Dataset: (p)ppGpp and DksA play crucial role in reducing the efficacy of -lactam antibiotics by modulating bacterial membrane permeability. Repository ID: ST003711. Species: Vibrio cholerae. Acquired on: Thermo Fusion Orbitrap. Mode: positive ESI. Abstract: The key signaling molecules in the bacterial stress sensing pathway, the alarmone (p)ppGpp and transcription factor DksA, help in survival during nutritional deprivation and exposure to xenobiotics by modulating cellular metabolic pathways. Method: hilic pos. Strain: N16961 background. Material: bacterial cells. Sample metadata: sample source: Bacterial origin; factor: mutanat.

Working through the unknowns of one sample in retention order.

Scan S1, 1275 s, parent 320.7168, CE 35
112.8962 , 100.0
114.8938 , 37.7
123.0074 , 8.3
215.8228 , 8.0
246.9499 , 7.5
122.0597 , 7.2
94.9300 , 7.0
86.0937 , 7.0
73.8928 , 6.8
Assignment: Likely inorganic or metal-containing ion. A better scan would help confirm this. Confidence 0.78.

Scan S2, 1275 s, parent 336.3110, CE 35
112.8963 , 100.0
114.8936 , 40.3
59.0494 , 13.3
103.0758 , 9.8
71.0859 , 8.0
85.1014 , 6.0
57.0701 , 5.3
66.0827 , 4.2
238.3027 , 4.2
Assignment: Best ion formula, uncertain: C18H42NO4+. Some main peaks are unassigned, so the spectrum may be mixed. The spectrum may be mixed.

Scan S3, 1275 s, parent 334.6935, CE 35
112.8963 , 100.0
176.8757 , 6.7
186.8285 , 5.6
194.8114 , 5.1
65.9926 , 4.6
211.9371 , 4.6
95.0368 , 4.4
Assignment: Likely inorganic or metal-containing ion. A better scan would help confirm this. Confidence 0.78.

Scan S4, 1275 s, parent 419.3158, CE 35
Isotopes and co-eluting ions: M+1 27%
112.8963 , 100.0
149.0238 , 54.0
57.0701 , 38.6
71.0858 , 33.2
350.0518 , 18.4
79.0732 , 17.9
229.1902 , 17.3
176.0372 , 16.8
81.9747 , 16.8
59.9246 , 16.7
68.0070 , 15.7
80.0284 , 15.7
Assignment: The ion is C26H43O4+. Some main peaks are unassigned, so the spectrum may be mixed.

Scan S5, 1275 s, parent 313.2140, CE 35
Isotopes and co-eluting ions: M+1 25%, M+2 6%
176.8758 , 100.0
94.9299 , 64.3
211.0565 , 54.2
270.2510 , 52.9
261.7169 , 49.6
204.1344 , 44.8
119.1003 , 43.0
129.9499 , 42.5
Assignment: The ion is C16H34KO3+. This ion alone may not settle the call. Some main peaks are unassigned, so the spectrum may be mixed.

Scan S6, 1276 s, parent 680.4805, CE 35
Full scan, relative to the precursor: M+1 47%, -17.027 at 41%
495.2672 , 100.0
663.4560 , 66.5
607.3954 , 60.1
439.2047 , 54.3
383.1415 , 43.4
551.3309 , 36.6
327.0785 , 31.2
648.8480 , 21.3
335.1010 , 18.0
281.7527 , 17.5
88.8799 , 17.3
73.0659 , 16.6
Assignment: Likely Tris(2,4-di-tert-butylphenyl)phosphate, CC(C)(C)c1ccc(OP(=O)(Oc2ccc(C(C)(C)C)cc2C(C)(C)C)Oc2ccc(C(C)(C)C)cc2C(C)(C)C)c(C(C)(C)C)c1 (C42H63O4P, [M+NH4]+). Class: Organic phosphoric acids and derivatives. Confidence 0.82.
Possible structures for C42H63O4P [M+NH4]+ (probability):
Tris(2,4-di-tert-butylphenyl)phosphate, CC(C)(C)c1ccc(OP(=O)(Oc2ccc(C(C)(C)C)cc2C(C)(C)C)Oc2ccc(C(C)(C)C)cc2C(C)(C)C)c(C(C)(C)C)c1 82%
none of these 18%

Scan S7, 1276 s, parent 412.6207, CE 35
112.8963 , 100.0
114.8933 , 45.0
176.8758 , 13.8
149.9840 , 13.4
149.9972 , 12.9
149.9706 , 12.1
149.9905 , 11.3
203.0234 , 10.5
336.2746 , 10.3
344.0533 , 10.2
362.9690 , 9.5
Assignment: Likely inorganic or metal-containing ion. Confidence 0.80.

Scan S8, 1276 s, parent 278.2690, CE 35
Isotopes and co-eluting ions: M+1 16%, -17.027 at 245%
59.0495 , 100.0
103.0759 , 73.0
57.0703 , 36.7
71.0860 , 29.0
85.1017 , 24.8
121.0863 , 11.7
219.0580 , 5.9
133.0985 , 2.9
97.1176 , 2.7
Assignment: [M+NH4]+ of C15H32O3; a weak lead is 1-[2-(2-methoxyethoxy)ethoxy]decane, CCCCCCCCCCOCCOCCOC or something close to it. Class: Organooxygen compounds. Confidence 0.52.
Possible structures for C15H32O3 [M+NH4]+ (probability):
1-[2-(2-methoxyethoxy)ethoxy]decane, CCCCCCCCCCOCCOCCOC 52%
2-(1-decoxypropan-2-yloxy)ethanol, CCCCCCCCCCOCC(C)OCCO 4%
none of these 44%
